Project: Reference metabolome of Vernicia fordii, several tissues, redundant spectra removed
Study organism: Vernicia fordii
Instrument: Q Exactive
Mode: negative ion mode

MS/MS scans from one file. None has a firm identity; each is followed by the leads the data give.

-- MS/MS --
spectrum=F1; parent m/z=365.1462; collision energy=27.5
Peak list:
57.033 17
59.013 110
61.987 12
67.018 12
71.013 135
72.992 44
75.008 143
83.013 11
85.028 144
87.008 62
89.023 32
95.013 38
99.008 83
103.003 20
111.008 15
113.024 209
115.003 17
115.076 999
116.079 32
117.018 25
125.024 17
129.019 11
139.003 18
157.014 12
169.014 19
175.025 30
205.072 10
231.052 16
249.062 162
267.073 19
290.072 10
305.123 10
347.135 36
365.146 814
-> Tentative formulas, best first: C16H21N4O6- (83% of fragment height).

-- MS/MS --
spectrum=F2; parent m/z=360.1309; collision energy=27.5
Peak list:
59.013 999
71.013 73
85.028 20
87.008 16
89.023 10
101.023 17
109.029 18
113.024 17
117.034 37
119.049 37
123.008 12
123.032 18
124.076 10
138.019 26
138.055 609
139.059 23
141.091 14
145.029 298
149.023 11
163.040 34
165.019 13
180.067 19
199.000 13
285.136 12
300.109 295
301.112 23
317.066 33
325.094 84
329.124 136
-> Tentative composition C15H22NO9-. Confidence 0.62.
Assigned peaks: 138.055: C7H8NO2-; 145.029: C9H5O2-; 300.109: C13H18NO7-; 325.094: C15H17O8-

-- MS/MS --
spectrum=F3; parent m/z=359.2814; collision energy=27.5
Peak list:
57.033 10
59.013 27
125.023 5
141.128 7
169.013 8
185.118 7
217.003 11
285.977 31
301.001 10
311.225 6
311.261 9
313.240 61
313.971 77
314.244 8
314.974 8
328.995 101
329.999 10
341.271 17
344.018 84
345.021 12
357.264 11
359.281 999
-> Neutral losses: H2O to 341.271, C2H6O to 313.240.

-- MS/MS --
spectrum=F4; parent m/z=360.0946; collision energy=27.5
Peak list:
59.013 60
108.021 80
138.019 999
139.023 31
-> Tentatively p-Nitrophenyl-alpha-galactopyranoside, O=[N+]([O-])c1ccc(OC2OC(CO)C(O)C(O)C2O)cc1 or a related isomer (C12H15NO8, [M+CH3COO]-). Confidence 0.52.
Possible structures for C12H15NO8 [M+CH3COO]- (probability): p-Nitrophenyl-alpha-galactopyranoside, O=[N+]([O-])c1ccc(OC2OC(CO)C(O)C(O)C2O)cc1 (0.52); O=[N+]([O-])c1ccccc1OC1OC(CO)C(O)C(O)C1O (0.24); not listed (0.24)
Assigned peaks: 138.019: C6H4NO3-

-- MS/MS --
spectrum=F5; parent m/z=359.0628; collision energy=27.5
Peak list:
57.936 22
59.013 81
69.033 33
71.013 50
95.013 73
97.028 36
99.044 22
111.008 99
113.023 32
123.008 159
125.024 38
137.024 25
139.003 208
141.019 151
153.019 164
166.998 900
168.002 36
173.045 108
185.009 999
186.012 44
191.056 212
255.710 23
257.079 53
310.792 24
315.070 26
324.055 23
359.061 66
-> Tentative composition C14H15O11-. Confidence 0.55.
Assigned peaks: 141.019: C6H5O4-; 153.019: C7H5O4-; 173.045: C7H9O5-; 185.009: C7H5O6-; 191.056: C7H11O6-; 359.061: precursor

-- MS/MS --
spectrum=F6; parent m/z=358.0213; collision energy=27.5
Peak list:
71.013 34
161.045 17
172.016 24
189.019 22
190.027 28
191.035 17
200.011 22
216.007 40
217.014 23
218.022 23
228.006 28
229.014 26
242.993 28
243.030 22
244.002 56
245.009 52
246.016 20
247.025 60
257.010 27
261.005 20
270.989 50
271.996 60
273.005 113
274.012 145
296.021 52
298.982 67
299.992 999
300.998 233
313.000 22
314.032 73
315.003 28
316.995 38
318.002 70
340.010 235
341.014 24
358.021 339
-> Likely metal adduct ion. Confidence 0.60.

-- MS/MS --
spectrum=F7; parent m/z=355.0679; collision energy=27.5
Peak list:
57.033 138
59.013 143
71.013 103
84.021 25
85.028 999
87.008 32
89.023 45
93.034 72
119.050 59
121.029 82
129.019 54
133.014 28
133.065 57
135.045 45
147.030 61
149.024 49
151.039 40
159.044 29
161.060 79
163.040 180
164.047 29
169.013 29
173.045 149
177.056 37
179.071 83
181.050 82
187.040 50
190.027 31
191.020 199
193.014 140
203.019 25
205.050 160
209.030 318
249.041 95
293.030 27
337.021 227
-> Tentative composition C15H15O10-.

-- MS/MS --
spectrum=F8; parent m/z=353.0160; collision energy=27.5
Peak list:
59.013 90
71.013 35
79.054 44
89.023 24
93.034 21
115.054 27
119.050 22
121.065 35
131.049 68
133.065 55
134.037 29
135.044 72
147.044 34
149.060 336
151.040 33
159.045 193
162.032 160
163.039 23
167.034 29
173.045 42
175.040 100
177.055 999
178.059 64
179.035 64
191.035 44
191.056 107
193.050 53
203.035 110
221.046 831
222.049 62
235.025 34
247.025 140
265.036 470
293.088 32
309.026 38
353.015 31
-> C14H9O11-; most likely C14H10O11 as [M-H]-. No structure assigned. Confidence 0.99.
Possible structures for C14H10O11 [M-H]- (probability): O=C(O)C=C(C(=O)O)C1c2c(cc(O)c(O)c2O)C(=O)OC1C(=O)O (in silico) (0.09); Dehydrohexahydroxydiphenic acid, O=C(O)C1=CC(=O)C2(O)Oc3c(O)c(O)cc(C(=O)O)c3C1C2(O)O (0.04); not listed (0.87)
Assigned peaks: 159.045: C10H7O2-; 162.032: C9H6O3-•; 175.040: C10H7O3-; 191.035: C10H7O4-; 203.035: C11H7O4-; 221.046: C11H9O5-; 247.025: C12H7O6-; 265.036: C12H9O7-; 353.015: precursor

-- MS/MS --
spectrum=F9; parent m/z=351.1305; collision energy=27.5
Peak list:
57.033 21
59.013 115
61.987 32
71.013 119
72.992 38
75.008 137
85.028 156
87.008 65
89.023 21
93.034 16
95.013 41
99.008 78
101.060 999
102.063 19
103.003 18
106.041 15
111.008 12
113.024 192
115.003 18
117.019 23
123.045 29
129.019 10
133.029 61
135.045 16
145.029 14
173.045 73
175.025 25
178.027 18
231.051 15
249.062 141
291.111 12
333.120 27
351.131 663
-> Tentative formulas, best first: C15H19N4O6- (83% of fragment height).

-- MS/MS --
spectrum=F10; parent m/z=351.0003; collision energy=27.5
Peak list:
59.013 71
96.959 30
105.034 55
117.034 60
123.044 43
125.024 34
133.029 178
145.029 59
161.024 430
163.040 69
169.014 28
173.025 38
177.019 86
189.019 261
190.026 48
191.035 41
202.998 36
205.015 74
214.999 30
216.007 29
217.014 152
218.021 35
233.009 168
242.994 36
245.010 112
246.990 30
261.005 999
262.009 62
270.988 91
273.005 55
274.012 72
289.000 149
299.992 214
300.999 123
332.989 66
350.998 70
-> C14H7O11-; most likely C14H8O11 as [M-H]-. No structure assigned. Confidence 0.73.

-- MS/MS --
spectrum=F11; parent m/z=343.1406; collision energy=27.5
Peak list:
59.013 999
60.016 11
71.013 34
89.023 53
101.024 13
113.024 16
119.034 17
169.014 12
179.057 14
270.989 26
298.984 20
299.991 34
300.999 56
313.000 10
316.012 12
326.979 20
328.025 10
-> Tentative formulas, best first: C17H19N4O4- (47% of fragment height).

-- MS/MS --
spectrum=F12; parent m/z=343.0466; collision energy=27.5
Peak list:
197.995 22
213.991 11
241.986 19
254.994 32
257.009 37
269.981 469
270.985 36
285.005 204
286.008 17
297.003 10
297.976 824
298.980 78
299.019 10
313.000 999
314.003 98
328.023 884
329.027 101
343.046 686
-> [M-H]- of C17H12O8; best candidate, uncertain: COc1cc2c(=O)oc3c(OC)c(O)cc4c(=O)oc(c1OC)c2c34. Likely class: Tannins. Confidence 0.60.
Possible structures for C17H12O8 [M-H]- (probability): COc1cc2c(=O)oc3c(OC)c(O)cc4c(=O)oc(c1OC)c2c34 (0.60); COc1cc2oc(=O)c3c(OC)c(O)cc4oc(=O)c(c1OC)c2c43 (0.06); COc1c(OC)c2oc(=O)c3cc(O)c(O)c4oc(=O)c(c1C)c2c43 (0.05); COc1cc2c(=O)oc3c(OC)c(OC)cc4c(=O)oc(c1O)c2c34 (0.03); not listed (0.26)

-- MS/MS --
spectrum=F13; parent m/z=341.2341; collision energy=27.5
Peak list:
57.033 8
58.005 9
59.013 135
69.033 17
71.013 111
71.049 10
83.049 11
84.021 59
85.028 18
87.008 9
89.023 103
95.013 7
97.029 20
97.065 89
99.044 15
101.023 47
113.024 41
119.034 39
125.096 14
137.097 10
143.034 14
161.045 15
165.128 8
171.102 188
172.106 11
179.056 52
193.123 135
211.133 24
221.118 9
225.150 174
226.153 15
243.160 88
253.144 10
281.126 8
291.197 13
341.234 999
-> Tentative formulas, best first: C19H33O5- (34% of fragment height).

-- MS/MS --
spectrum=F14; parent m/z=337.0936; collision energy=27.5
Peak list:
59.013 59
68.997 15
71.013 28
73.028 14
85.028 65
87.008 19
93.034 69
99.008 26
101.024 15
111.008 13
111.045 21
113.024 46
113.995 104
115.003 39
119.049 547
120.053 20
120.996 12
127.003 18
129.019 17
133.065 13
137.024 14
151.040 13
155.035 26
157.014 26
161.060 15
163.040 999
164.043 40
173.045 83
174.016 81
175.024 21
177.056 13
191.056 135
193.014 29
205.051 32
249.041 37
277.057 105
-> [M-H]- of C16H18O8, probably O=C(C=Cc1ccc(O)cc1)OC1CC(O)(C(=O)O)CC(O)C1O. Likely class: Organooxygen compounds. Confidence 0.84.
Possible structures for C16H18O8 [M-H]- (probability): O=C(C=Cc1ccc(O)cc1)OC1CC(O)(C(=O)O)CC(O)C1O (0.84); not listed (0.16)
Assigned peaks: 113.995: C4H2O4-•; 119.049: C8H7O- from *C=Cc1ccc(O)cc1; 163.040: C9H7O3- coumarate; 173.045: C7H9O5- from *C1CC(O)(C(=O)O)CC(O)C1O; 191.056: C7H11O6- quinate

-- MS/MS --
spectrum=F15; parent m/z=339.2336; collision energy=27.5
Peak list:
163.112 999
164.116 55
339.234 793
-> [M-H]- of C23H32O2, probably 2,2`-Methylenebis(6-tert-butyl-p-cresol), Cc1cc(Cc2cc(C)cc(C(C)(C)C)c2O)c(O)c(C(C)(C)C)c1. Confidence 0.88.
Possible structures for C23H32O2 [M-H]- (probability): 2,2`-Methylenebis(6-tert-butyl-p-cresol), Cc1cc(Cc2cc(C)cc(C(C)(C)C)c2O)c(O)c(C(C)(C)C)c1 (0.88); not listed (0.12)
Assigned peaks: 163.112: C11H15O- from *c1cc(C)cc(C(C)(C)C)c1O; 339.234: precursor

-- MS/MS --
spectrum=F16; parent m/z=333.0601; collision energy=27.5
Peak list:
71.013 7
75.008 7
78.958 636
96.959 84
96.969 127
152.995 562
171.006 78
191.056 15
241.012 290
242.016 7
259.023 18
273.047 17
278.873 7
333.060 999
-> Composition C9H18O11P-; not identified further. Likely class: Glycerophospholipids. Confidence 1.00.
Assigned peaks: 152.995: C3H6O5P-; 171.006: C3H8O6P-; 241.012: C6H10O8P-; 333.060: precursor
